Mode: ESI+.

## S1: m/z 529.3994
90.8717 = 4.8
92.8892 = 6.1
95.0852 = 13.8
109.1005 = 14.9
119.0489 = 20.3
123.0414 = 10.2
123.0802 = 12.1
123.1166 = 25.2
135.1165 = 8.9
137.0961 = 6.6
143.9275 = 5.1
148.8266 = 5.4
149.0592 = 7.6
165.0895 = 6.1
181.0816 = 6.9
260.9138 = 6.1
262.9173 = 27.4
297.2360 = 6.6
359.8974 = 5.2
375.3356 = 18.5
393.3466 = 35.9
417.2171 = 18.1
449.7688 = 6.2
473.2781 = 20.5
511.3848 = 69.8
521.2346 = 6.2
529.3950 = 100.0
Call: Ion formula probably C32H53N2O4+. Confidence 0.62. tR 1998 s.
Assigned peaks: m/z 95.0852 C7H11+; m/z 109.1005 C8H13+; m/z 119.0489 C8H7O+; m/z 123.0802 C8H11O+; m/z 123.1166 C9H15+; m/z 135.1165 C10H15+; m/z 137.0961 C9H13O+; m/z 149.0592 C9H9O2+; m/z 165.0895 C10H13O2+; m/z 375.3356 C24H43N2O+; m/z 393.3466 C24H45N2O2+; m/z 511.3848 C32H51N2O3+; m/z 529.3950 C32H53N2O4+ precursor

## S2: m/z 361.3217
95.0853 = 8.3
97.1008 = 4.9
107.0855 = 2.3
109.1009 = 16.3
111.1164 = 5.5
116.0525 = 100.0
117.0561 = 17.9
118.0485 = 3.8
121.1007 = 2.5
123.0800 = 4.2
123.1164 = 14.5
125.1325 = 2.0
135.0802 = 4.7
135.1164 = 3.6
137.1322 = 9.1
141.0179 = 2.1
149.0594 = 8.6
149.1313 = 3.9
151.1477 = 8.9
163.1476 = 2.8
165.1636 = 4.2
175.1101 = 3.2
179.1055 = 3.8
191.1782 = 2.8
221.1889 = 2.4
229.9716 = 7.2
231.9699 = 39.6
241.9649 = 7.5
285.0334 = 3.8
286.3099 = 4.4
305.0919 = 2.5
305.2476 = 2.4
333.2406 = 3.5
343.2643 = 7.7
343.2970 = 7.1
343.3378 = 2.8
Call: Low-mass fragments fit 151.1477 C11H19+, 137.1322 C10H17+, 123.1164 C9H15+, 111.1164 C8H15+, 109.1009 C8H13+, 95.0853 C7H11+. tR 2007 s.

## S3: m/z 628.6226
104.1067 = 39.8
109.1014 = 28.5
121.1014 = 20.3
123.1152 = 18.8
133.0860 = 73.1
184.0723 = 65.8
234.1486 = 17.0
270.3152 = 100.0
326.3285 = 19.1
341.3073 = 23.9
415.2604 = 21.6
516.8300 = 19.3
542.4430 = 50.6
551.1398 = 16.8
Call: Low-mass fragments fit 121.1014 C9H13+, 109.1014 C8H13+, 104.1067 C5H14NO+. Often a marker: 104.1067 (choline); isomers are possible. tR 2012 s.

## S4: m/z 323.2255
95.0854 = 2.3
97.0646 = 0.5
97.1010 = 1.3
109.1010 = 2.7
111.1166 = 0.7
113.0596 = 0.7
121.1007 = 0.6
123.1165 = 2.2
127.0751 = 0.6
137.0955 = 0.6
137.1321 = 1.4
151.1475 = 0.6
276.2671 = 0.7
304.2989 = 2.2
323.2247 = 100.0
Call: Low-mass fragments fit 151.1475 C11H19+, 137.1321 C10H17+, 123.1165 C9H15+, 121.1007 C9H13+, 111.1166 C8H15+, 109.1010 C8H13+, 97.1010 C7H13+, 95.0854 C7H11+. tR 2014 s.

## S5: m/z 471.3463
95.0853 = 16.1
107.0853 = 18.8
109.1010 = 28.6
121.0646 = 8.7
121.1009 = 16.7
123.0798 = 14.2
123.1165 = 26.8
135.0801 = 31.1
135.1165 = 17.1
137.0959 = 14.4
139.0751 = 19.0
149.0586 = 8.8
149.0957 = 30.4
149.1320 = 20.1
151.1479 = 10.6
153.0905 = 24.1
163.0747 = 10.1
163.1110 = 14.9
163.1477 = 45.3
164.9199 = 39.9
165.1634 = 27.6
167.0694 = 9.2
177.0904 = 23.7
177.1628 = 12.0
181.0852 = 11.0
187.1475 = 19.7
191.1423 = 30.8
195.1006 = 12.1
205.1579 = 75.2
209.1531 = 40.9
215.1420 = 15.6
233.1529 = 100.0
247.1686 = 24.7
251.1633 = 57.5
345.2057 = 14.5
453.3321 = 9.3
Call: Ion C30H47O4+, likely [M+H]+ of C30H46O4; structure open. Confidence 0.80. tR 2019 s.
Assigned peaks: m/z 95.0853 C7H11+; m/z 107.0853 C8H11+; m/z 109.1010 C8H13+; m/z 121.0646 C8H9O+; m/z 121.1009 C9H13+; m/z 123.0798 C8H11O+; m/z 123.1165 C9H15+; m/z 135.0801 C9H11O+; m/z 135.1165 C10H15+; m/z 137.0959 C9H13O+; m/z 139.0751 C8H11O2+; m/z 149.0586 C9H9O2+; m/z 149.0957 C10H13O+; m/z 149.1320 C11H17+; m/z 151.1479 C11H19+; m/z 153.0905 C9H13O2+; m/z 163.0747 C10H11O2+; m/z 163.1110 C11H15O+; m/z 163.1477 C12H19+; m/z 165.1634 C12H21+; m/z 167.0694 C9H11O3+; m/z 177.0904 C11H13O2+; m/z 177.1628 C13H21+; m/z 181.0852 C10H13O3+; m/z 187.1475 C14H19+; m/z 191.1423 C13H19O+; m/z 195.1006 C11H15O3+; m/z 205.1579 C14H21O+; m/z 209.1531 C13H21O2+; m/z 215.1420 C15H19O+; m/z 233.1529 C15H21O2+; m/z 247.1686 C16H23O2+; m/z 251.1633 C15H23O3+; m/z 345.2057 C21H29O4+; m/z 453.3321 C30H45O3+

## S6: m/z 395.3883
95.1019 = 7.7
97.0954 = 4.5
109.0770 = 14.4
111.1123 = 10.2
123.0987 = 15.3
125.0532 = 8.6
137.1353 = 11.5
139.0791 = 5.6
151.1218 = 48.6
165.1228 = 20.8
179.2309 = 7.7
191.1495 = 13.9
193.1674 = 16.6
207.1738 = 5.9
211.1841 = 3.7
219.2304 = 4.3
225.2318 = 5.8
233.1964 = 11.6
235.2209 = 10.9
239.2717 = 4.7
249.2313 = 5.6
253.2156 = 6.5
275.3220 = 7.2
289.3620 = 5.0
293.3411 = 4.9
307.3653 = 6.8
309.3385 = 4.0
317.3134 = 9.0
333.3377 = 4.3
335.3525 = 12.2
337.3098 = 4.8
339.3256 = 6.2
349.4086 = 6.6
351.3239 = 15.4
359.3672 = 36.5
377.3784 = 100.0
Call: A weak lead: FA 26:1, C26H50O2, [M+H]+. tR 2021 s.

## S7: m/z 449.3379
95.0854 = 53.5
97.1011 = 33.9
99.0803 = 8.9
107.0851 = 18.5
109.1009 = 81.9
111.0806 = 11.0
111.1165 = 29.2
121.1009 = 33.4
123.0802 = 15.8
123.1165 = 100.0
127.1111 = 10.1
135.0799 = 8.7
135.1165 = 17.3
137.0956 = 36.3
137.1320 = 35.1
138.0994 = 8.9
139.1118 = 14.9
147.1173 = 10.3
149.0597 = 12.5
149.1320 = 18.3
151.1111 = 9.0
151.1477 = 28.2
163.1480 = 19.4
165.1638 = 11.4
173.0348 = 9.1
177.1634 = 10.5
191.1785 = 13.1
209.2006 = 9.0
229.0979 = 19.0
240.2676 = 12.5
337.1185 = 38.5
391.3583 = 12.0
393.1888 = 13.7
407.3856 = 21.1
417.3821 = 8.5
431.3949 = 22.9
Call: Low-mass fragments fit 165.1638 C12H21+, 163.1480 C12H19+, 151.1477 C11H19+, 149.1320 C11H17+, 147.1173 C11H15+, 137.1320 C10H17+, 135.1165 C10H15+, 123.1165 C9H15+, 121.1009 C9H13+, 111.1165 C8H15+, 109.1009 C8H13+, 107.0851 C8H11+, 97.1011 C7H13+, 95.0854 C7H11+. Candidate ion formulas, none certain: C26H45N2O4+ (82% of fragment height). tR 2030 s.

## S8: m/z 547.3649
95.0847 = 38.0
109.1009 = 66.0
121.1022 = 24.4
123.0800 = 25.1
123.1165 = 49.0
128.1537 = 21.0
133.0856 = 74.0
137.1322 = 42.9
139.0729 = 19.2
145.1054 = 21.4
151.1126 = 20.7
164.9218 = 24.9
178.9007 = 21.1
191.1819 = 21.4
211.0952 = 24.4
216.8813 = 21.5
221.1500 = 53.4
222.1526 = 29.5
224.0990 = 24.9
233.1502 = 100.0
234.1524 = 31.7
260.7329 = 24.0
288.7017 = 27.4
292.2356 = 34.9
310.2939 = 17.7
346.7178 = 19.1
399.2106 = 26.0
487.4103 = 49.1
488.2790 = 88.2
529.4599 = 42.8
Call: Low-mass fragments fit 151.1126 C10H15O+, 137.1322 C10H17+, 123.1165 C9H15+, 109.1009 C8H13+. tR 2034 s.

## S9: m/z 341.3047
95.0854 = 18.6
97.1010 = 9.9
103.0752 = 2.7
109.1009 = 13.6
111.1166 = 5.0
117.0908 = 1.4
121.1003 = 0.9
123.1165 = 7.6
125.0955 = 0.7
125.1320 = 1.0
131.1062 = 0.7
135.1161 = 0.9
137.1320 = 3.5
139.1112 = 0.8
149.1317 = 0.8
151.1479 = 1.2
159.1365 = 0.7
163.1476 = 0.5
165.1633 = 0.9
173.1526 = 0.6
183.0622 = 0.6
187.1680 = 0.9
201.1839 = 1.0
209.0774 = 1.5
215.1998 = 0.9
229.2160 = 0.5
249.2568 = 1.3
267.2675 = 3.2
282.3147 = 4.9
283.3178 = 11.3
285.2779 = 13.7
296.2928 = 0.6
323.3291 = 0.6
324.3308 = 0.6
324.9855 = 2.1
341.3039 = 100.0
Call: Probably MG 18:0, C21H42O4, as [M+H-H2O]+. Confidence 0.81. tR 2038 s.
Assigned peaks: m/z 95.0854 C7H11+; m/z 97.1010 C7H13+; m/z 103.0752 C5H11O2+; m/z 109.1009 C8H13+; m/z 111.1166 C8H15+; m/z 117.0908 C6H13O2+; m/z 121.1003 C9H13+; m/z 123.1165 C9H15+; m/z 125.1320 C9H17+; m/z 135.1161 C10H15+; m/z 137.1320 C10H17+; m/z 139.1112 C9H15O+; m/z 149.1317 C11H17+; m/z 151.1479 C11H19+; m/z 165.1633 C12H21+; m/z 187.1680 C11H23O2+; m/z 201.1839 C12H25O2+; m/z 215.1998 C13H27O2+; m/z 249.2568 C18H33+; m/z 267.2675 C18H35O+; m/z 285.2779 C18H37O2+; m/z 341.3039 C21H41O3+ precursor

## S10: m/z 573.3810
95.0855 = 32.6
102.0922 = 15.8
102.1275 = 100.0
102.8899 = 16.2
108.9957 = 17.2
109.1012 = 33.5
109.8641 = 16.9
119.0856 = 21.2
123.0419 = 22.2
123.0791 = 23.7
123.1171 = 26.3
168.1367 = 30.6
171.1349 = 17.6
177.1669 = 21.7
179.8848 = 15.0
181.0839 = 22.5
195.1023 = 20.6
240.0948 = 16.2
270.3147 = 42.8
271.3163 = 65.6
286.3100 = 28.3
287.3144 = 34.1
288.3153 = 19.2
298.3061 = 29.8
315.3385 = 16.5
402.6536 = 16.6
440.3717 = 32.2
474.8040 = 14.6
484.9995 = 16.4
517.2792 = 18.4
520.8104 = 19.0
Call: Low-mass fragments fit 123.1171 C9H15+, 119.0856 C9H11+, 109.1012 C8H13+, 102.1275 C6H16N+, 102.0922 C5H12NO+, 95.0855 C7H11+. tR 2043 s.

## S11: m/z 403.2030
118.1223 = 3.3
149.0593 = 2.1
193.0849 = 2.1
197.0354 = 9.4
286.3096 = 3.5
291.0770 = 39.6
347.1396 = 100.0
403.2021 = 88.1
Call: Ion formula probably C23H32O4P+. Confidence 0.60. tR 2060 s.
Chance of each structure for C23H31O4P [M+H]+: Cc1cc2c(c(C(C)(C)C)c1)OP(=O)(O)Oc1c(cc(C)cc1C(C)(C)C)C2 0.16; other 0.84
Assigned peaks: m/z 197.0354 C9H10O3P+; m/z 291.0770 C15H16O4P+; m/z 347.1396 C19H24O4P+; m/z 403.2021 C23H32O4P+ precursor

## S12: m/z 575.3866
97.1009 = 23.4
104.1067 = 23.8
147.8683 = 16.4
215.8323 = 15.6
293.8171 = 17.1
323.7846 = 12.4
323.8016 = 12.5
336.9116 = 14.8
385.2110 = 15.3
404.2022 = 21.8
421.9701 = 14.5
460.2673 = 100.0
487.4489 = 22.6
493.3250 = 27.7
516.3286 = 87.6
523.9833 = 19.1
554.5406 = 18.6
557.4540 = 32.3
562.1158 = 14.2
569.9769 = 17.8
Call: Low-mass fragments fit 104.1067 C5H14NO+, 97.1009 C7H13+. Often a marker: 104.1067 (choline); isomers are possible. tR 2071 s.

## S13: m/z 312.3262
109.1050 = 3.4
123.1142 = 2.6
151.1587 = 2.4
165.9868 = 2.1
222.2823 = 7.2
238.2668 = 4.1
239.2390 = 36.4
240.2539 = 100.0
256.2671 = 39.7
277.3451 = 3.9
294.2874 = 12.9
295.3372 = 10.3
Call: Ion formula probably C20H42NO+. tR 2079 s.

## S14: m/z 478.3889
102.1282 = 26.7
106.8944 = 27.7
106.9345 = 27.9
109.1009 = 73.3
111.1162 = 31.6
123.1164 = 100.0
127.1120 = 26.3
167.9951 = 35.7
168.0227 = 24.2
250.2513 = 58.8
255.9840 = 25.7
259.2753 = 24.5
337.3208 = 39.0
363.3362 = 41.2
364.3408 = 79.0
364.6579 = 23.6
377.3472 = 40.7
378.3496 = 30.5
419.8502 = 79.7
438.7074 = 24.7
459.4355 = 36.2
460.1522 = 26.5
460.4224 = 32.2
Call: Ion formula probably C29H52NO4+. tR 2083 s.

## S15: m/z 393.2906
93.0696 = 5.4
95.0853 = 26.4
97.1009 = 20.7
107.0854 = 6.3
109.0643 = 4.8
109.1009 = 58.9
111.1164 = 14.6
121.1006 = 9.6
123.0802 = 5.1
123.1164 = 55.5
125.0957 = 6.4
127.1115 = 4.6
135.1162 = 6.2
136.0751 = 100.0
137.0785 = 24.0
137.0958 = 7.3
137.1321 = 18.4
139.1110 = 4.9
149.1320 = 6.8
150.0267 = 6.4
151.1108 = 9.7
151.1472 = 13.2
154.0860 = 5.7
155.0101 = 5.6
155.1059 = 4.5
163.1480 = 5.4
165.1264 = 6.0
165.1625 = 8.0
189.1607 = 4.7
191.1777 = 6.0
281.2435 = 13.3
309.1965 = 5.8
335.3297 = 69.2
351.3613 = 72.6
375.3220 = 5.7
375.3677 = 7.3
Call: Low-mass fragments fit 163.1480 C12H19+, 149.1320 C11H17+, 137.1321 C10H17+, 135.1162 C10H15+, 123.1164 C9H15+, 121.1006 C9H13+, 111.1164 C8H15+, 109.1009 C8H13+, 107.0854 C8H11+, 97.1009 C7H13+, 95.0853 C7H11+, 93.0696 C7H9+. tR 2086 s.

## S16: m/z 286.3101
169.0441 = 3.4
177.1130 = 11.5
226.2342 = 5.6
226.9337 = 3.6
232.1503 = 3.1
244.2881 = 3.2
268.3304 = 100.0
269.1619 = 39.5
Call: Ion formula probably C18H40NO+. tR 2096 s.

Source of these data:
Organism or sample type: Homo sapiens
Acquired on: LTQ Orbitrap Velos
Material: primary lung fibroblasts
Treatment: icMERS-CoV infection
Method: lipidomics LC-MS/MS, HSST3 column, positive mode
Time: 36 h
Title: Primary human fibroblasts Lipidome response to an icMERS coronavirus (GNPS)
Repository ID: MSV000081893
